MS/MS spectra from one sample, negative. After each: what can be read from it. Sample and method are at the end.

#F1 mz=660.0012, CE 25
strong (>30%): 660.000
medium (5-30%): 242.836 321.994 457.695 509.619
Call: Reads as inorganic or metal-containing ion. (p = 0.65). It comes off at 2.6 min.

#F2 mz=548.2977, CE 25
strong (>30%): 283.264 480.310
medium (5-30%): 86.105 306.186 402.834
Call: A weak lead: LPE 18:0, C23H48NO7P, [M-H+HCOONa]-. Another ion of the same compound would help confirm this. (p = 0.53). It comes off at 2.6 min.
Peak formulas, by exact mass: 480.310: C23H47NO7P- (CHNaO2 lost); 283.264: C18H35O2-

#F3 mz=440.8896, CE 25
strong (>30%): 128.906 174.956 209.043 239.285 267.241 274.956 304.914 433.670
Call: Reads as inorganic or metal-containing ion. (p = 0.65). It comes off at 2.7 min.

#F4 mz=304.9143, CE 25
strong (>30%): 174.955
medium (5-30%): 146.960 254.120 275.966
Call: Reads as inorganic or metal-containing ion. (p = 0.65). It comes off at 3.1 min.

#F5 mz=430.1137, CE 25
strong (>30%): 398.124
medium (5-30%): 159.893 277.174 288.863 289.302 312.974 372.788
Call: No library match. Tentative formulas, best first: C21H25BrN3O2- (score 0.50, explains 49%); C21H20NO9- (score 0.08, explains 40%). It comes off at 3.9 min.

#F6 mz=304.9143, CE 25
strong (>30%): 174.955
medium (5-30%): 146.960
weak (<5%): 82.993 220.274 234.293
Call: Reads as inorganic or metal-containing ion. (p = 0.65). It comes off at 5.7 min.

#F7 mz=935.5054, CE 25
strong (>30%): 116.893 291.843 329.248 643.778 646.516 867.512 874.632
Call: Tentative composition C51H77NaO12P-. Another ion of the same compound would help confirm this. It comes off at 5.8 min.

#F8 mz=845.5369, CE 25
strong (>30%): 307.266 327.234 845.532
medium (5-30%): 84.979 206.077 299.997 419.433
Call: Tentative composition C48H78O10P-. This scan alone may not settle the call. It comes off at 6.8 min.

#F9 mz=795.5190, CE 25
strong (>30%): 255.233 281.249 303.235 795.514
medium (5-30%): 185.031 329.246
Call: Ion formula C44H76O10P-; adduct and structure open. This scan alone may not settle the call. It comes off at 6.8 min.

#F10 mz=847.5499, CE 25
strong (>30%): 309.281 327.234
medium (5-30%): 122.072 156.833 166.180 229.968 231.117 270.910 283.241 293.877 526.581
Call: Tentative composition C48H80O10P-. This scan alone may not settle the call. (p = 0.88). It comes off at 7.6 min.
Peak formulas, by exact mass: 327.234: C22H31O2-; 309.281: C20H37O2-

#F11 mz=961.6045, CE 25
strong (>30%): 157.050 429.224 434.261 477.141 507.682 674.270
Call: Tentative composition C57H85O12-. Another ion of the same compound would help confirm this. (p = 0.79). It comes off at 8.0 min.
Peak formulas, by exact mass: 477.141: C23H25O11-; 434.261: C32H34O-•; 429.224: C32H29O-; 157.050: C7H9O4-

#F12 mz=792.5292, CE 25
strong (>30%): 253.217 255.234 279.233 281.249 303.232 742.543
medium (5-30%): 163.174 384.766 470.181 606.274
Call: A weak lead: PC 34:2, C42H80NO8P, [M+Cl]-. (p = 0.52). It comes off at 8.6 min.
Peak formulas, by exact mass: 303.232: C20H31O2-; 281.249: C18H33O2-; 279.233: C18H31O2-; 255.234: C16H31O2-; 253.217: C16H29O2-

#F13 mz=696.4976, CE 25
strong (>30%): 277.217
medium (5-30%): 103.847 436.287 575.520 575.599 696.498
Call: Probably PE O-34:4, C39H72NO7P, as [M-H]-. (p = 0.82). It comes off at 8.7 min.
Peak formulas, by exact mass: 696.498: precursor; 277.217: C18H29O2-

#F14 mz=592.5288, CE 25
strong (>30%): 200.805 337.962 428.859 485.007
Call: Reads as inorganic or metal-containing ion. (p = 0.65). It comes off at 8.8 min.

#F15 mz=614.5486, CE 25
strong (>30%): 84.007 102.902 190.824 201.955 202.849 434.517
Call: Reads as inorganic or metal-containing ion. (p = 0.65). It comes off at 8.9 min.

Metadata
Mass spectrometer: Thermo Q Exactive Orbitrap
Sample metadata: run type: pooled QC; method: negative ion mode; material: Renal cancer cells (RCC4); sample source: Renal cancer cells (RCC4) Factor Value[Ion; chromatography: Reversed phase; ACQUITY UPLC CSH C18 (150 x 2.1mm,1.7um)
Project: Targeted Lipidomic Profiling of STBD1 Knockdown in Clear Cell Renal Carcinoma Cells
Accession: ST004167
